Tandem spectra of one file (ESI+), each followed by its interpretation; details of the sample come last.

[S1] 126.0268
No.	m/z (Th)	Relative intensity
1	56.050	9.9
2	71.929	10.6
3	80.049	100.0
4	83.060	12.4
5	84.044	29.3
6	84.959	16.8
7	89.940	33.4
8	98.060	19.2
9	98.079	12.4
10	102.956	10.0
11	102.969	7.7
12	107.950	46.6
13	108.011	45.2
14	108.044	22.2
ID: No annotation. It comes off at 127 s.

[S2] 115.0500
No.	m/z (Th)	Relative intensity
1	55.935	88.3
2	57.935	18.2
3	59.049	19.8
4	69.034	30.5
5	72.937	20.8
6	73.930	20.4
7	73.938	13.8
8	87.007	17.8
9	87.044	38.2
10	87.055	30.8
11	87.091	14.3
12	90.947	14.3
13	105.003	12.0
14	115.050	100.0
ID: Assigned ions: 87.055 C3H7N2O+, 59.049 C3H7O+. C4H7N2O2+; most likely C4H6N2O2 as [M+H]+. No structure assigned. It comes off at 127 s.

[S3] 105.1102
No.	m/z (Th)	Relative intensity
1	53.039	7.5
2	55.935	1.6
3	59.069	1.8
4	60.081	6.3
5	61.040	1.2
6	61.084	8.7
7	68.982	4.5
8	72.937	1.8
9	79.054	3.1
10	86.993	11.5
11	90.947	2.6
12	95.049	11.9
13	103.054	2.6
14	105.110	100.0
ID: Ion formula probably C5H14NO+. What was isolated is the M+1 isotope of that ion. It comes off at 128 s.

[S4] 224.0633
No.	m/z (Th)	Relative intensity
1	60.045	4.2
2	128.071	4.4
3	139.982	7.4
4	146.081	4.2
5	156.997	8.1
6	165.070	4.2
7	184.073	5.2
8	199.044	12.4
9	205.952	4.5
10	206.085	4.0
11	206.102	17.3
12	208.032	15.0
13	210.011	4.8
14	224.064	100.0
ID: Small ions: 128.071 C6H10NO2+, 60.045 C2H6NO+. It comes off at 129 s.

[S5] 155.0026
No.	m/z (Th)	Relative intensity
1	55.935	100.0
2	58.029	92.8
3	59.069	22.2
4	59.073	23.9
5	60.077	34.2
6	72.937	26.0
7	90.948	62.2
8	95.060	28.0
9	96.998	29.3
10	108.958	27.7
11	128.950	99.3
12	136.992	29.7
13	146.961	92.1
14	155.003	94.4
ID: Likely inorganic or metal-containing ion. (p = 0.80). It comes off at 129 s.

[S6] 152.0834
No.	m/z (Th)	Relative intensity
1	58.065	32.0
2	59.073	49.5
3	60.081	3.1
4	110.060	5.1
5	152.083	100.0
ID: Small ions: 110.060 C6H8NO+, 60.081 C3H10N+, 58.065 C3H8N+. It comes off at 130 s.

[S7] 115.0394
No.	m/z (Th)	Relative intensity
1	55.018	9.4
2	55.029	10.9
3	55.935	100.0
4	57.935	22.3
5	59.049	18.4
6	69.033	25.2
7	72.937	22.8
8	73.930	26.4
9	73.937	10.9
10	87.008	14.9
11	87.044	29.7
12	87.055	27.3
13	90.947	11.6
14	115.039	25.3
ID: Main product ions: 87.044 C4H7O2+, 87.008 C3H3O3+, 69.033 C4H5O+, 59.049 C3H7O+. C5H7O3+; most likely C5H6O3 as [M+H]+. No structure assigned. It comes off at 130 s.

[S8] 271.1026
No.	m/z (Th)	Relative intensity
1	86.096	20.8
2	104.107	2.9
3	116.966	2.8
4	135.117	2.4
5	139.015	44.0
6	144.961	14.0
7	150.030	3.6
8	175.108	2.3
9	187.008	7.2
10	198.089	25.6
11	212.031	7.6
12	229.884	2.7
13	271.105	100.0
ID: Small ions: 86.096 C5H12N+. It comes off at 130 s.

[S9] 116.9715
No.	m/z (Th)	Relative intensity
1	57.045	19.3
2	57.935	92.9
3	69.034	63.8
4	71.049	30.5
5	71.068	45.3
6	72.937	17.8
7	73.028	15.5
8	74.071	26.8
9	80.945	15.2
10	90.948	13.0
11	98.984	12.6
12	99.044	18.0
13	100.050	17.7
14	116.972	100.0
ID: No confident match or formula. It comes off at 131 s.

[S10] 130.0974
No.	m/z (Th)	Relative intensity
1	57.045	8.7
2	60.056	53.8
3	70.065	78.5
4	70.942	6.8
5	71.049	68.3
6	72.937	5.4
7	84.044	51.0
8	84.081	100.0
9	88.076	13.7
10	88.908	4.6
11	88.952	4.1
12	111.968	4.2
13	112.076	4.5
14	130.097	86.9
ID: Ion formula C5H12N3O+; adduct and structure open. (p = 0.98). It comes off at 131 s.
Ranked candidates for C5H11N3O [M+H]+: 4-guanidinobutanal, N=C(N)NCCCC=O (0.24) | 2-hydroxypyrrolidine-1-carboximidamide, N=C(N)N1CCCC1O (0.04) | something else (0.72)

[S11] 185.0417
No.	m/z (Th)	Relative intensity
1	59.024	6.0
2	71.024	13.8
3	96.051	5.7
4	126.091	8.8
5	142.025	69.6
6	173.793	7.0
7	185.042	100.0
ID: Ion formula probably C6H10NaO5+. A better scan would help confirm this. It comes off at 132 s.

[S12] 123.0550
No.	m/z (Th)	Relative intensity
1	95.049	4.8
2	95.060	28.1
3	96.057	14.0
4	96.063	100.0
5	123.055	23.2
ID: Ion formula C6H7N2O+; adduct and structure open. It comes off at 132 s.

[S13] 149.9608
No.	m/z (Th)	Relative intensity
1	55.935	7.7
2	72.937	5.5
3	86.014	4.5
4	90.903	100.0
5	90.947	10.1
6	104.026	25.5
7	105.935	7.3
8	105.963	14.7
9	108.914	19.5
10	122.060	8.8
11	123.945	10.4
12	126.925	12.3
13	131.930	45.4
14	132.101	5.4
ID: Likely inorganic or metal-containing ion. (p = 0.80). It comes off at 132 s.

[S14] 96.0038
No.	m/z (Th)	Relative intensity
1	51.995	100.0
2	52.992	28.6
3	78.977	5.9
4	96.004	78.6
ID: Tentatively chlorourea, NC(=O)NCl (CH3ClN2O, [M+H]+). What was isolated is the M+1 isotope of that ion. (p = 0.62). It comes off at 133 s.

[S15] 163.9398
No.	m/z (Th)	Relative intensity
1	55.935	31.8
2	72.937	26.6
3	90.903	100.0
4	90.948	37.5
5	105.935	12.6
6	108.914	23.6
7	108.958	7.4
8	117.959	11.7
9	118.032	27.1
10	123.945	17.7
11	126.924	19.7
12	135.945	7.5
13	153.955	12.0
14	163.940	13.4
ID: Likely inorganic or metal-containing ion. (p = 0.80). It comes off at 133 s.

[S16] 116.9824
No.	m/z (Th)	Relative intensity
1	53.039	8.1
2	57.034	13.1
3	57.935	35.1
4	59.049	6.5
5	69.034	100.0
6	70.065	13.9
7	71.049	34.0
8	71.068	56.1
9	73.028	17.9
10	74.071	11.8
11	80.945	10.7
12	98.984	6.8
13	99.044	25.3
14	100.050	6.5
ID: Ion formula CH3ClN2NaO+; adduct and structure open. Another ion of the same compound would help confirm this. Some main peaks are unassigned, so the spectrum may be mixed. It comes off at 134 s.

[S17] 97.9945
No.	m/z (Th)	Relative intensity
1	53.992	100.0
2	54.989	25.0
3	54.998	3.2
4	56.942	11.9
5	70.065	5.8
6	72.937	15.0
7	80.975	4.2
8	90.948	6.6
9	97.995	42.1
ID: Mass differences fit HNCO to 54.989. It comes off at 134 s.

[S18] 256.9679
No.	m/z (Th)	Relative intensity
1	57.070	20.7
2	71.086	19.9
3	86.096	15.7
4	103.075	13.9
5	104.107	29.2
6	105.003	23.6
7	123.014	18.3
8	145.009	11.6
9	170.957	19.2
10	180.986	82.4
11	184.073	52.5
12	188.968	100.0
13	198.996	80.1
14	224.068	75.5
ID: Unassigned. It comes off at 134 s.

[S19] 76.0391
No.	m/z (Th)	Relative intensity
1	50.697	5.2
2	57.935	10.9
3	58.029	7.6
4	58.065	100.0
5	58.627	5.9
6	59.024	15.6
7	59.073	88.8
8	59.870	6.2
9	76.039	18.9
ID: Ion formula C2H6NO2+; adduct and structure open. Some main peaks are unassigned, so the spectrum may be mixed. It comes off at 136 s.

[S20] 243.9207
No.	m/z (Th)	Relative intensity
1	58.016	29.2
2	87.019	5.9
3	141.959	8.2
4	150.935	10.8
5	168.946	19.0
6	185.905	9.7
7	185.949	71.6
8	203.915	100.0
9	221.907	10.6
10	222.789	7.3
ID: Likely inorganic or metal-containing ion. (p = 0.80). It comes off at 136 s.

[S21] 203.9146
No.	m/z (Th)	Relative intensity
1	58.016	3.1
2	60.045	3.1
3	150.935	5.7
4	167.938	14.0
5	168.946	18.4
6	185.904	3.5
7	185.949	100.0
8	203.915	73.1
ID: Likely inorganic or metal-containing ion. (p = 0.80). It comes off at 137 s.

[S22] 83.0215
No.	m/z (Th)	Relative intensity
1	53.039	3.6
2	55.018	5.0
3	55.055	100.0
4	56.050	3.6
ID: Ion formula probably CH4N2NaO+. It comes off at 138 s.

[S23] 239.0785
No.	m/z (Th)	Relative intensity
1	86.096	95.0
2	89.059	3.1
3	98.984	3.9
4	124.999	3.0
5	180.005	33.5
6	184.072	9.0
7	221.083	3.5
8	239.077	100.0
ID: Formula candidates: C7H16N2O5P+, score 0.09. Mass differences fit C3H9N to 180.005. Small ions: 86.096 C5H12N+. It comes off at 138 s.

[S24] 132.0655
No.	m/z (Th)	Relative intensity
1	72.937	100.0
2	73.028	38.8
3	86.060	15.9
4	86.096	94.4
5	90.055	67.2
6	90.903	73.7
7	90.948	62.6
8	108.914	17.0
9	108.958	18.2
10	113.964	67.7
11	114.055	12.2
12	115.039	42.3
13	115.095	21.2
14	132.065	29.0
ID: Main product ions: 115.039 C5H7O3+, 114.055 C5H8NO2+, 90.055 C3H8NO2+, 86.060 C4H8NO+, 73.028 C3H5O2+. Ion formula probably C5H10NO3+. Some main peaks are unassigned, so the spectrum may be mixed. It comes off at 140 s.

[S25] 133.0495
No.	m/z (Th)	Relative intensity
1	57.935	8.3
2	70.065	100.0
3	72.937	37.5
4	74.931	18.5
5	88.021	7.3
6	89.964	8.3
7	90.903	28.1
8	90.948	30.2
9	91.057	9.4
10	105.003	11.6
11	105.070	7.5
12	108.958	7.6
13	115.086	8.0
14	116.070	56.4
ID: Small ions: 70.065 C4H8N+. It comes off at 141 s.

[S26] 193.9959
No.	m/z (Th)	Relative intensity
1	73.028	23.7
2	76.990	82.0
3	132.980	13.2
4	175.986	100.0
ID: Formula candidates: C4H5ClN3O4+, score 0.63. Top candidate: [M+H]+ of C4H4ClN3O4. Under C4H5ClN3O4+: fragment formulas: 175.986 C4H3ClN3O3+, 73.028 C3H5O2+. Mass differences fit H2O to 175.986. It comes off at 144 s.

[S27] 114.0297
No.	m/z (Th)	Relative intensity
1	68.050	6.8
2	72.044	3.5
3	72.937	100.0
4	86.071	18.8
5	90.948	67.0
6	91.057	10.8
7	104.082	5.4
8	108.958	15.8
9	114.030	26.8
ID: Not annotated. It comes off at 145 s.

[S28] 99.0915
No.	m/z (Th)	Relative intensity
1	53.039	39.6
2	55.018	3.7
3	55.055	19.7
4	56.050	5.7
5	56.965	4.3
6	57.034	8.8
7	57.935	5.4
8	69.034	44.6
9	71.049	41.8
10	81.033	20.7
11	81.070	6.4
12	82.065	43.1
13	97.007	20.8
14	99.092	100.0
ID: C5H11N2+; most likely C5H10N2 as [M+H]+. No structure assigned. It comes off at 145 s.

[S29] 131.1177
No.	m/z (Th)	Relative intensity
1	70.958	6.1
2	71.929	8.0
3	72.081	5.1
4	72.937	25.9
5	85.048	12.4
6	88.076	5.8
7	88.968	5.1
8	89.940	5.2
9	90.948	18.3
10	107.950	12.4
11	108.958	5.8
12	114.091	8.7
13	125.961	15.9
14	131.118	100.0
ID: Peaks explained: 114.091 C6H12NO+, 88.076 C4H10NO+. C6H15N2O+; most likely C6H14N2O as [M+H]+. No structure assigned. It comes off at 145 s.

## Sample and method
Organism: Homo sapiens
Method: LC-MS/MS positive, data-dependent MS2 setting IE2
Material: serum (reference material SRM 909c)
Title: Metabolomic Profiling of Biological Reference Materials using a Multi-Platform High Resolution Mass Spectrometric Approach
